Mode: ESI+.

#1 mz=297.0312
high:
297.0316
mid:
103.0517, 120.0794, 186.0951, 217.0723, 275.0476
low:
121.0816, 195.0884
The ion is C13H10N2NaO3S+. This scan alone may not settle the call. Retention 3.2 min.

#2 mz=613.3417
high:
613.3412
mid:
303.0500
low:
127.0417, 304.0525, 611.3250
The ion is C26H54NaO14+. This ion alone may not settle the call. Retention 4.1 min.

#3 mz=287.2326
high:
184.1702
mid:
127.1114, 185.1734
[M+H]+ of C15H30N2O3, probably carboxymethyl-dimethyl-[3-(octanoylamino)propyl]azanium, CCCCCCCC(=O)NCCC[N+](C)(C)CC(=O)[O-]. Retention 4.5 min.
Possible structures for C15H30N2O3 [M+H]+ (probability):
- carboxymethyl-dimethyl-[3-(octanoylamino)propyl]azanium, CCCCCCCC(=O)NCCC[N+](C)(C)CC(=O)[O-], p=0.82
- not listed, p=0.18
Peak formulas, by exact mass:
- 127.1114 C8H15O+ (piece *C(=O)CCCCCCC)
- 184.1702 C11H22NO+ (piece *CCCNC(=O)CCCCCCC)

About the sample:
Species named by the depositors: Homo sapiens
Acquired on: maXis
Sample: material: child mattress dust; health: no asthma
Title: Mattress Dust
